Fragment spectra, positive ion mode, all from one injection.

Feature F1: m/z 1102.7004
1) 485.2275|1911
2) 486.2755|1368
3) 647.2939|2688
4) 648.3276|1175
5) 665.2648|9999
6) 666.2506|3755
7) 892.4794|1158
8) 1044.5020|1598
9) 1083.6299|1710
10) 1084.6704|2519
[M+H]+ of C60H92N8O11; a weak lead is Aureobasidin A, CCC(C)C1NC(=O)C2CCCN2C(=O)C(Cc2ccccc2)N(C)C(=O)C(Cc2ccccc2)NC(=O)C(C(C)C)N(C)C(=O)C(C(C)CC)OC(=O)C(C(C)(C)O)N(C)C(=O)C(CC(C)C)NC(=O)C(C(C)C)N(C)C1=O or something close to it. What was isolated is the M+1 isotope of that ion. (p = 0.52). Elutes at 2.5 min. Energy setting: 35.

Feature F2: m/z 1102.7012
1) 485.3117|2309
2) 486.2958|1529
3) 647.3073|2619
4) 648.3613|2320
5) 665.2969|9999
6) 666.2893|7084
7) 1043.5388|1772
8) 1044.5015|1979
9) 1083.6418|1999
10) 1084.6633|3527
[M+H]+ of C60H92N8O11; a weak lead is Aureobasidin A, CCC(C)C1NC(=O)C2CCCN2C(=O)C(Cc2ccccc2)N(C)C(=O)C(Cc2ccccc2)NC(=O)C(C(C)C)N(C)C(=O)C(C(C)CC)OC(=O)C(C(C)(C)O)N(C)C(=O)C(CC(C)C)NC(=O)C(C(C)C)N(C)C1=O or something close to it. What was isolated is the M+1 isotope of that ion. (p = 0.52). Elutes at 3.7 min. Energy setting: 35.

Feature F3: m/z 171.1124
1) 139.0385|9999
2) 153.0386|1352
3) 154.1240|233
Best ion formula, uncertain: C8H15N2O2+. Much of the strong signal is not assigned to this ion. Elutes at 6.9 min. Energy setting: 35.

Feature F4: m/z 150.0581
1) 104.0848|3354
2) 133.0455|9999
Best ion formula, uncertain: C5H12NO2S+. Much of the strong signal is not assigned to this ion. Elutes at 10.0 min. Energy setting: 35.

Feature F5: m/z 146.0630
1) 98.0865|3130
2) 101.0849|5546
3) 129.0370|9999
Best ion formula, uncertain: C6H12NOS+. (p = 0.51). Elutes at 14.6 min. Energy setting: 35.

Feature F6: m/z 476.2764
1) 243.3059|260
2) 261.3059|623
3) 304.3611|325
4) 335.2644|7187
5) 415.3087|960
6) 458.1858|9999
Best ion formula, uncertain: C23H43NO7P+. Much of the strong signal is not assigned to this ion. Elutes at 37.2 min. Energy setting: 35.

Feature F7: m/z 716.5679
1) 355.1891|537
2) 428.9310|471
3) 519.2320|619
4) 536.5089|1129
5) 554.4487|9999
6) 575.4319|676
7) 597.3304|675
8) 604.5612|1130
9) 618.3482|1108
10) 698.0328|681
Best ion formula, uncertain: C40H78NO9+. (p = 0.58). Elutes at 45.9 min. Energy setting: 35.

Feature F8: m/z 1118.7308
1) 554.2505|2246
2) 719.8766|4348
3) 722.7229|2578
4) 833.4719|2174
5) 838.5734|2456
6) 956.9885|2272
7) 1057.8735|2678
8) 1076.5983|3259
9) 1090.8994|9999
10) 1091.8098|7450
Best ion formula, uncertain: C60H96N9O11+. Another ion of the same compound would help confirm this. Much of the strong signal is not assigned to this ion. Elutes at 46.5 min. Energy setting: 35.

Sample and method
Study organism: Brassica oleracea var. capitata
Instrument: LTQ-FT (Thermo Fisher Scientific)
Sample metadata: cultivar: Teruyoshi; organism: Brassica oleracea var. capitata; tissue: leaf
Project: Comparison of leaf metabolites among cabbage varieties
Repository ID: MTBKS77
